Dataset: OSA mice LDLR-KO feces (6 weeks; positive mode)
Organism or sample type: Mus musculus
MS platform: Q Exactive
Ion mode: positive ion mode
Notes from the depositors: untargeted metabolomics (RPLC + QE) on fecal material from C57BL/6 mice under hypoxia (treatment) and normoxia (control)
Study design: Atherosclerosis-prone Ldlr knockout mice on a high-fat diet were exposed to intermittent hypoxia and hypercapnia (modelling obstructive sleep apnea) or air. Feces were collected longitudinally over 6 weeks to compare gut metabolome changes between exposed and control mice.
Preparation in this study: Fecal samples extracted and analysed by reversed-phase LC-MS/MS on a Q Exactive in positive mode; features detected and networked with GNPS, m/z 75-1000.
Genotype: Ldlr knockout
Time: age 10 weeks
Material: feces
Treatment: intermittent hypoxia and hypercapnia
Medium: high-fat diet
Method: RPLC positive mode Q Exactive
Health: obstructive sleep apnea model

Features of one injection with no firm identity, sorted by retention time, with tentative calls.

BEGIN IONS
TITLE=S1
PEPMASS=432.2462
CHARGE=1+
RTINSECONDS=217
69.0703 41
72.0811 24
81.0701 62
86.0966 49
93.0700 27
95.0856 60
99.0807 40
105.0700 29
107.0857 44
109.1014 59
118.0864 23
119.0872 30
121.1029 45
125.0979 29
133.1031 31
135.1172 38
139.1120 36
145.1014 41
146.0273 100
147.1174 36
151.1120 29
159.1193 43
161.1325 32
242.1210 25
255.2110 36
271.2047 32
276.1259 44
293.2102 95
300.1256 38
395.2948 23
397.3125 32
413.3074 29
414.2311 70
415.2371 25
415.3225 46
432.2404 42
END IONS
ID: By mass alone: 161.1325 C12H17+, 147.1174 C11H15+, 145.1014 C11H13+, 135.1172 C10H15+, 118.0864 C5H12NO2+, 109.1014 C8H13+, 107.0857 C8H11+, 105.0700 C8H9+, 95.0856 C7H11+, 93.0700 C7H9+, 86.0966 C5H12N+, 81.0701 C6H9+, 72.0811 C4H10N+, 69.0703 C5H9+. Commonly read as 86.0966 (leucine or isoleucine immonium), though other structures fit. No formula scored well. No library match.

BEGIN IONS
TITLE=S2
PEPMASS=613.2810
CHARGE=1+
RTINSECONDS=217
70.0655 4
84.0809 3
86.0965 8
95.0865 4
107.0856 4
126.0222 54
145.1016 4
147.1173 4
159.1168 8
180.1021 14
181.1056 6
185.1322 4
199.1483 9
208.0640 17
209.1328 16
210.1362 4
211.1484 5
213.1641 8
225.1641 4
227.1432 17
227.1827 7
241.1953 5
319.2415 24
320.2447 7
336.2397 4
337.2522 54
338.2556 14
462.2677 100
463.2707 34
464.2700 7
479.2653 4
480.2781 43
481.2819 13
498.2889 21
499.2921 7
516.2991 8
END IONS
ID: [M+NH4]+ of C26H45NO10S2; a weak lead is 3-Sulfocholyltaurine, CC(CCC(=O)NCCS(=O)(=O)O)C1CCC2C3C(O)CC4CC(OS(=O)(=O)O)CCC4(C)C3CC(O)C12C or something close to it. Class: Steroids and steroid derivatives. (p = 0.52).
Chance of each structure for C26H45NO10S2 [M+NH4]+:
3-Sulfocholyltaurine, CC(CCC(=O)NCCS(=O)(=O)O)C1CCC2C3C(O)CC4CC(OS(=O)(=O)O)CCC4(C)C3CC(O)C12C 0.28
CC(CCC(=O)NCCS(=O)(=O)O)C1CCC2C3C(OS(=O)(=O)O)CC4CC(O)CCC4(C)C3CC(O)C12C 0.14
CC(CCC(=O)NCCS(=O)(=O)O)C1CCC2C3C(O)CC4CC(O)CCC4(C)C3CC(OS(=O)(=O)O)C12C (in silico) 0.03
not listed 0.55
Annotated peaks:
86.0965: C5H12N+
126.0222: C2H8NO3S+
159.1168: C12H15+
180.1021: C10H14NO2+
185.1322: C14H17+
199.1483: C15H19+
208.0640: C7H14NO4S+
211.1484: C16H19+
213.1641: C16H21+
225.1641: C17H21+
227.1432: C16H19O+
227.1827: C14H27S+
241.1953: C18H25+
479.2653: C23H43O8S+ (C3H6N2O2S lost)
498.2889: C23H48NO6S2+ (C3HNO4 lost)
516.2991: C26H46NO7S+ (H3NO3S lost)

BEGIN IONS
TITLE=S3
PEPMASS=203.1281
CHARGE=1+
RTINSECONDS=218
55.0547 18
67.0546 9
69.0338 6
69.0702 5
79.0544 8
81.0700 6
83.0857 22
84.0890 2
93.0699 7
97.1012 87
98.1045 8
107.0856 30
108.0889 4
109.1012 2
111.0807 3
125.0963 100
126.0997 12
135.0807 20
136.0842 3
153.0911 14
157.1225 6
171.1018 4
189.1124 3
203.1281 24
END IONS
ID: Tentatively COC(=O)CCCCCCCC(=O)O (C10H18O4, [M+H]+). (p = 0.57).
Chance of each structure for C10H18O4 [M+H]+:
COC(=O)CCCCCCCC(=O)O 0.57
Sebacic acid, O=C(O)CCCCCCCCC(=O)O 0.09
not listed 0.34
Annotated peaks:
55.0547: C4H7+ (C6H12O4 lost)
67.0546: C5H7+ (C5H12O4 lost)
69.0338: C4H5O+ (C6H14O3 lost)
69.0702: C5H9+ (C5H10O4 lost)
79.0544: C6H7+ (C4H12O4 lost)
81.0700: C6H9+ (C4H10O4 lost)
83.0857: C6H11+ (C4H8O4 lost)
93.0699: C7H9+ (C3H10O4 lost)
97.1012: C7H13+ (C3H6O4 lost)
107.0856: C8H11+ (C2H8O4 lost)
125.0963: C8H13O+ (C2H6O3 lost)
135.0807: C9H11O+ (CH8O3 lost)
153.0911: C9H13O2+ (CH6O2 lost)
157.1225: C9H17O2+ (CH2O2 lost)
171.1018: C9H15O3+ (CH4O lost)
203.1281: C10H19O4+ (precursor)
